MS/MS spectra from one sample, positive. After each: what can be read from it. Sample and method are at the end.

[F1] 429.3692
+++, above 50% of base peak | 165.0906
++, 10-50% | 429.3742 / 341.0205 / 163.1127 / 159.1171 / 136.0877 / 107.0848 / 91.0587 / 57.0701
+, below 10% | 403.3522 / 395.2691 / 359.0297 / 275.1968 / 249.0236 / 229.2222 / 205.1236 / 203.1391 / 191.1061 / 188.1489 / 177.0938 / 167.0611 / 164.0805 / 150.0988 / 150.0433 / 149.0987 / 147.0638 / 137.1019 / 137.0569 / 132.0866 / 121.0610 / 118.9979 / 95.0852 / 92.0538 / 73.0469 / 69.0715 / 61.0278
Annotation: Tentative composition C29H49O2+. It comes off at 26.3 min.
Peak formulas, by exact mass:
  429.3742 C29H49O2+ (precursor)
  191.1061 C12H15O2+
  165.0906 C10H13O2+
  163.1127 C11H15O+
  159.1171 C12H15+
  136.0877 C9H12O+•
  107.0848 C8H11+
  95.0852 C7H11+
  61.0278 C2H5O2+
  57.0701 C4H9+

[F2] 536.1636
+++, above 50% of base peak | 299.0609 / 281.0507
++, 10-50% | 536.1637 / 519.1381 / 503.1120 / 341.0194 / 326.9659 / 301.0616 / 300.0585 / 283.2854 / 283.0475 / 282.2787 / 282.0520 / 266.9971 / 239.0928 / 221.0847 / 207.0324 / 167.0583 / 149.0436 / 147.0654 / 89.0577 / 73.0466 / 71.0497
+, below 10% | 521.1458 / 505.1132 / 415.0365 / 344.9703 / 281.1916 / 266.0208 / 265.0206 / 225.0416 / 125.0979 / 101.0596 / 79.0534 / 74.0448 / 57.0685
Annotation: Neutral losses: NH3 to 519.1381. Fragments with one fitting formula: 71.0497 C4H7O+. It comes off at 26.2 min.

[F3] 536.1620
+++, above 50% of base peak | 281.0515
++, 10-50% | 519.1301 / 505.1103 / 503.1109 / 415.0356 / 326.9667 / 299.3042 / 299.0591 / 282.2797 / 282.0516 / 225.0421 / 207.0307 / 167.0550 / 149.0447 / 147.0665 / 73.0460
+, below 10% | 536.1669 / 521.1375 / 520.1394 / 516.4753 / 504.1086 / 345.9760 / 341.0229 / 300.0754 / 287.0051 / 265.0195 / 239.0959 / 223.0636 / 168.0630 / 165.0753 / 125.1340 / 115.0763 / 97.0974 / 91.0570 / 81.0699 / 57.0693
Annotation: Fragments with one fitting formula: 115.0763 C6H11O2+, 81.0699 C6H9+, 57.0693 C4H9+. It comes off at 26.2 min.

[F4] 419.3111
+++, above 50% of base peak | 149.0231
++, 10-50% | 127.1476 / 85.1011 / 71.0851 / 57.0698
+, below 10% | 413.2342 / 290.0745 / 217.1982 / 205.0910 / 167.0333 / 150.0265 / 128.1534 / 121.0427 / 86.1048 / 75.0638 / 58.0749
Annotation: Ion formula C26H43O4+; adduct and structure open. A better scan would help confirm this. It comes off at 26.3 min.
Possible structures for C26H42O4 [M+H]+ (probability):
  Diisononyl phthalate, CC(C)CCCCCCOC(=O)c1ccccc1C(=O)OCCCCCCC(C)C, p=0.21
  bis(4,6-dimethylheptyl) benzene-1,2-dicarboxylate, CC(C)CC(C)CCCOC(=O)c1ccccc1C(=O)OCCCC(C)CC(C)C, p=0.04
  Dinonyl phthalate, CCCCCCCCCOC(=O)c1ccccc1C(=O)OCCCCCCCCC, p=0.04
  Octyl decyl phthalate, CCCCCCCCCCOC(=O)c1ccccc1C(=O)OCCCCCCCC, p=0.04
  2-(16-methylheptadecoxycarbonyl)benzoic acid, CC(C)CCCCCCCCCCCCCCCOC(=O)c1ccccc1C(=O)O, p=0.03
  none of these, p=0.64
Peak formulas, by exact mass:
  167.0333 C8H7O4+
  149.0231 C8H5O3+
  127.1476 C9H19+
  85.1011 C6H13+
  71.0851 C5H11+
  57.0698 C4H9+

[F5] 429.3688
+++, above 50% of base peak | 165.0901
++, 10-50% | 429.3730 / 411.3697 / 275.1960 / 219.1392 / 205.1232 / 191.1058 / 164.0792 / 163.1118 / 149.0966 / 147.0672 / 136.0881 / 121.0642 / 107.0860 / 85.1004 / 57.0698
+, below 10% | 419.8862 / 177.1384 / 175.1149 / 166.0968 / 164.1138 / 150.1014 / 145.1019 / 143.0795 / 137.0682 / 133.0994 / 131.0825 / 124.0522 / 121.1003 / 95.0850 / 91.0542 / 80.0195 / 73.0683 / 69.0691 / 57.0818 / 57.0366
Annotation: Tentative composition C29H49O2+. It comes off at 26.4 min.
Peak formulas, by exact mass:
  429.3730 C29H49O2+ (precursor)
  219.1392 C14H19O2+
  205.1232 C13H17O2+
  191.1058 C12H15O2+
  165.0901 C10H13O2+
  163.1118 C11H15O+
  149.0966 C10H13O+
  145.1019 C11H13+
  136.0881 C9H12O+•
  121.1003 C9H13+
  121.0642 C8H9O+
  107.0860 C8H11+
  95.0850 C7H11+
  91.0542 C7H7+
  85.1004 C6H13+
  69.0691 C5H9+
  57.0698 C4H9+

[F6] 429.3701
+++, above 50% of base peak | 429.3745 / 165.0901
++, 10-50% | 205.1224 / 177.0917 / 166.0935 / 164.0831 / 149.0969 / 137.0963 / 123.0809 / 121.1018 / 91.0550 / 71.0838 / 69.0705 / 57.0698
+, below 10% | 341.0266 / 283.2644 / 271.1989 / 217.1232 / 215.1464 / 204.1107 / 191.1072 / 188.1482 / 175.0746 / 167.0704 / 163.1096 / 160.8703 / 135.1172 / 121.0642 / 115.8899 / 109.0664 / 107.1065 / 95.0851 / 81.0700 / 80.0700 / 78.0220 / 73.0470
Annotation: Likely formula C29H48O2 ([M+H]+, ion C29H49O2+). It comes off at 26.4 min.
Possible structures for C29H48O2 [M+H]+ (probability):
  Cc1c(C)c2c(c(C)c1O)CCC(C)(C=CCC(C)CCCC(C)CCCC(C)C)O2, p=0.30
  none of these, p=0.70
Peak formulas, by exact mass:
  429.3745 C29H49O2+ (precursor)
  283.2644 C18H35O2+
  217.1232 C14H17O2+
  205.1224 C13H17O2+
  191.1072 C12H15O2+
  177.0917 C11H13O2+
  175.0746 C11H11O2+
  165.0901 C10H13O2+
  164.0831 C10H12O2+•
  149.0969 C10H13O+
  137.0963 C9H13O+
  135.1172 C10H15+
  123.0809 C8H11O+
  121.1018 C9H13+
  121.0642 C8H9O+
  95.0851 C7H11+
  91.0550 C7H7+
  81.0700 C6H9+
  69.0705 C5H9+
  57.0698 C4H9+

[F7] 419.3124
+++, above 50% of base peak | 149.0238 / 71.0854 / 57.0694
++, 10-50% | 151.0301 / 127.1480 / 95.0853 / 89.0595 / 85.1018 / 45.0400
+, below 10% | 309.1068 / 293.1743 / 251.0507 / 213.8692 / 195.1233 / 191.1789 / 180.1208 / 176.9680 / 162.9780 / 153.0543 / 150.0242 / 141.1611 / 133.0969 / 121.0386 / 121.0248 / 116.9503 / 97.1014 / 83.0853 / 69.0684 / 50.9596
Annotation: Fragments with one fitting formula: 127.1480 C9H19+, 97.1014 C7H13+, 95.0853 C7H11+, 89.0595 C4H9O2+, 85.1018 C6H13+, 83.0853 C6H11+, 71.0854 C5H11+, 57.0694 C4H9+. Formula candidates: C26H43O4+ (64% of fragment height). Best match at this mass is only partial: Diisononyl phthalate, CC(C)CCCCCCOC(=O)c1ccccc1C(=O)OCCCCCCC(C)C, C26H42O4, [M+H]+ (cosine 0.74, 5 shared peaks). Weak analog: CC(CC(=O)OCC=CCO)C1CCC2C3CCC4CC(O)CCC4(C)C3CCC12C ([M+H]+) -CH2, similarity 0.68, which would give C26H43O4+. It comes off at 26.1 min.

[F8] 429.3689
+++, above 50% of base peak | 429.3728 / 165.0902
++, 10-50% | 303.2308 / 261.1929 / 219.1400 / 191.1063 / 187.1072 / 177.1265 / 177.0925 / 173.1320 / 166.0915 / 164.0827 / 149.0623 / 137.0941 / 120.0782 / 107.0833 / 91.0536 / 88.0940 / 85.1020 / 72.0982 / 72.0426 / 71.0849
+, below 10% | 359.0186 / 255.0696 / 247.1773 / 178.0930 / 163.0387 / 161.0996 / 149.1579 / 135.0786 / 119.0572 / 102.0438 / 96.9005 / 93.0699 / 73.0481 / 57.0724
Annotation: Tentative composition C29H49O2+. It comes off at 26.3 min.
Peak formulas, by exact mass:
  429.3728 C29H49O2+ (precursor)
  303.2308 C20H31O2+
  191.1063 C12H15O2+
  177.1265 C12H17O+
  173.1320 C13H17+
  165.0902 C10H13O2+
  164.0827 C10H12O2+•
  93.0699 C7H9+
  91.0536 C7H7+
  85.1020 C6H13+
  71.0849 C5H11+

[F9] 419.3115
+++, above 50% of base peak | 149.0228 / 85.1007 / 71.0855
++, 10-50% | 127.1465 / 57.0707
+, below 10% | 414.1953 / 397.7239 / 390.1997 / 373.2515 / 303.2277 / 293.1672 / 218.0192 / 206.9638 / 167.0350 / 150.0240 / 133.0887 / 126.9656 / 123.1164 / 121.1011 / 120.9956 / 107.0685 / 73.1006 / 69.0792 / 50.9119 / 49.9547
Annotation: Fragments with one fitting formula: 123.1164 C9H15+, 85.1007 C6H13+, 71.0855 C5H11+, 57.0707 C4H9+. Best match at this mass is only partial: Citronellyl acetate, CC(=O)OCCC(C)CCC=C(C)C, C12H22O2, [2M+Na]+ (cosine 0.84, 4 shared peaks). It comes off at 26.1 min.

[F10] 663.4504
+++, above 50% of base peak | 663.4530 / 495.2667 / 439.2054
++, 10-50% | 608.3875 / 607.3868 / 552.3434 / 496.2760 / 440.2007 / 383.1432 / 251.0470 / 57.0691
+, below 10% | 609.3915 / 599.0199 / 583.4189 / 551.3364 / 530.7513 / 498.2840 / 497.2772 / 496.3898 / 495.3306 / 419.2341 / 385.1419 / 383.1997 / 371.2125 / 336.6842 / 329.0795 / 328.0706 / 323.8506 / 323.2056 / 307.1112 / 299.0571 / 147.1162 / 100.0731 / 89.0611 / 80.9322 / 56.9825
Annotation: [M+H]+ of C42H63O4P; best candidate, uncertain: Tris(2,4-di-tert-butylphenyl)phosphate, CC(C)(C)c1ccc(OP(=O)(Oc2ccc(C(C)(C)C)cc2C(C)(C)C)Oc2ccc(C(C)(C)C)cc2C(C)(C)C)c(C(C)(C)C)c1. It comes off at 26.3 min.
Possible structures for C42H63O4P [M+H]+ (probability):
  Tris(2,4-di-tert-butylphenyl)phosphate, CC(C)(C)c1ccc(OP(=O)(Oc2ccc(C(C)(C)C)cc2C(C)(C)C)Oc2ccc(C(C)(C)C)cc2C(C)(C)C)c(C(C)(C)C)c1, p=0.53
  none of these, p=0.47
Peak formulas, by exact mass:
  663.4530 C42H64O4P+ (precursor)
  607.3868 C38H56O4P+ (loss of C4H8)
  496.2760 C30H41O4P+•
  495.2667 C30H40O4P+
  439.2054 C26H32O4P+
  307.1112 C23H15O+
  147.1162 C11H15+
  57.0691 C4H9+

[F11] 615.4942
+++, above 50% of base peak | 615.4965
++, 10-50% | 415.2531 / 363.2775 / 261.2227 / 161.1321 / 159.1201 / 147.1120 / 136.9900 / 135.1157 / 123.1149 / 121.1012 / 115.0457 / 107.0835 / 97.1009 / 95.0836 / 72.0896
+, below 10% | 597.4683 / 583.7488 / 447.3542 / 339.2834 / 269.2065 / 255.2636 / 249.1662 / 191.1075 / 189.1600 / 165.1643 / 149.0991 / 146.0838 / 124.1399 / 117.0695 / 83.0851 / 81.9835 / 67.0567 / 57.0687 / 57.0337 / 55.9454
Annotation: Tentative composition C39H67O5+. A better scan would help confirm this. It comes off at 26.2 min.

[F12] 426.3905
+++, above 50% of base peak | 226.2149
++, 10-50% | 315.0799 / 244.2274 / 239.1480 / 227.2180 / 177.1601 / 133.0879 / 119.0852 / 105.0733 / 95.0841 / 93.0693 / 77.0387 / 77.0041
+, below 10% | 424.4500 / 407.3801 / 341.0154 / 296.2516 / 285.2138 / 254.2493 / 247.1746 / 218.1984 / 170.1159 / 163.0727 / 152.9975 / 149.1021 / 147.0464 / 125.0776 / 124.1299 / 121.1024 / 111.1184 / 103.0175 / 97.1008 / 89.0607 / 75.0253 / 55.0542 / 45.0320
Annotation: Tentative composition C26H52NO3+. A better scan would help confirm this. It comes off at 26.2 min.
Peak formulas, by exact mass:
  254.2493 C16H32NO+
  244.2274 C14H30NO2+
  226.2149 C14H28NO+
  170.1159 C9H16NO2+
  119.0852 C9H11+
  97.1008 C7H13+
  95.0841 C7H11+
  93.0693 C7H9+
  77.0387 C6H5+
  55.0542 C4H7+

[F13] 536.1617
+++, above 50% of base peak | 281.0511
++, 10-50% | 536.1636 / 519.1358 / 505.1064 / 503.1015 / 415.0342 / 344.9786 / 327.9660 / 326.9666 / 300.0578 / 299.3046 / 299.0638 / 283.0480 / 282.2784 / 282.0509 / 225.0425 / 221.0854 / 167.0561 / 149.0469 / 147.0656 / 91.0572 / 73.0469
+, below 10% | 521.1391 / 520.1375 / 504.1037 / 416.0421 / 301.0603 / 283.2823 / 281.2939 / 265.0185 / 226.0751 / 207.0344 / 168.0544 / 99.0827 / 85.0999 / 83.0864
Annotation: Neutral losses: NH3 to 519.1358. Fragments with one fitting formula: 85.0999 C6H13+, 83.0864 C6H11+. It comes off at 26.2 min.

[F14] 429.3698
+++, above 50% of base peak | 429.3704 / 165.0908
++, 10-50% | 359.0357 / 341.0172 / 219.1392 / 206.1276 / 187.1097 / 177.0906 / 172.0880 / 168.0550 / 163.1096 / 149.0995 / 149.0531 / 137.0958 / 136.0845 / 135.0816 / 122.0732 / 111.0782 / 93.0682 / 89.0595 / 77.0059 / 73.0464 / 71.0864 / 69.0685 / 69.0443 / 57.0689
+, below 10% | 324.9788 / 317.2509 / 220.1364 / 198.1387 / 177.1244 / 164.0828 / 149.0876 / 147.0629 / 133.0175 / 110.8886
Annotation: Tentative composition C29H49O2+. A better scan would help confirm this. It comes off at 26.3 min.
Peak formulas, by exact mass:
  429.3704 C29H49O2+ (precursor)
  219.1392 C14H19O2+
  177.0906 C11H13O2+
  172.0880 C12H12O+•
  165.0908 C10H13O2+
  137.0958 C9H13O+
  122.0732 C8H10O+•
  71.0864 C5H11+
  69.0685 C5H9+
  57.0689 C4H9+

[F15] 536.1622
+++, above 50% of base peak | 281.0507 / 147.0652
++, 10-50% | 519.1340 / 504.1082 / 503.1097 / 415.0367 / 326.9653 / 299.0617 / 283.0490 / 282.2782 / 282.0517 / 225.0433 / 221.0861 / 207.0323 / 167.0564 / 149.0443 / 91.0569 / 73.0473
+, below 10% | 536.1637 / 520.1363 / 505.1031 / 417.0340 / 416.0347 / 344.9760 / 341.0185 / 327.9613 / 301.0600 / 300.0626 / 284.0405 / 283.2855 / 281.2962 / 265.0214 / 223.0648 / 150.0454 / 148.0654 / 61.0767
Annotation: Neutral losses: NH3 to 519.1340. Fragments with one fitting formula: 61.0767 C2H9N2+. It comes off at 26.4 min.

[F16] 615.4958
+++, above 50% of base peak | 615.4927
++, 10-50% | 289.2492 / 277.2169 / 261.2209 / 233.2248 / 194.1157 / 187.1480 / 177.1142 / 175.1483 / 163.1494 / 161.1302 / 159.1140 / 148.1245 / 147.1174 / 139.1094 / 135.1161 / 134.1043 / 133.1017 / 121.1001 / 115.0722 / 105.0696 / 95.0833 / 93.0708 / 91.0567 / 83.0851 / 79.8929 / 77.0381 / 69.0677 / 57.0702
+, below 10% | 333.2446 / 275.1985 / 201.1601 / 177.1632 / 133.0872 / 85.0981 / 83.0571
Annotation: Tentative composition C39H67O5+. It comes off at 26.2 min.
Peak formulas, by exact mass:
  615.4927 C39H67O5+ (precursor)
  277.2169 C18H29O2+
  275.1985 C18H27O2+
  261.2209 C18H29O+
  233.2248 C17H29+
  187.1480 C14H19+
  177.1632 C13H21+
  175.1483 C13H19+
  148.1245 C11H16+•
  147.1174 C11H15+
  135.1161 C10H15+
  133.1017 C10H13+
  121.1001 C9H13+
  105.0696 C8H9+
  93.0708 C7H9+
  83.0851 C6H11+
  77.0381 C6H5+
  57.0702 C4H9+

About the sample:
Organism or sample type: Nepenthes x ventrata
MS platform: Bruker Daltonics maXis series
This injection: treatment: fed Drosophila melanogaster; extract: polar (methanol buffer); time: 72 h; method: diluted 1:10 injection, positive mode; material: pitcher tissue
Project: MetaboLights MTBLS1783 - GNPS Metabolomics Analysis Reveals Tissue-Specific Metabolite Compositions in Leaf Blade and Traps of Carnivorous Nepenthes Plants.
Tags: GNPS Metabolomics MetaboLights
Accession: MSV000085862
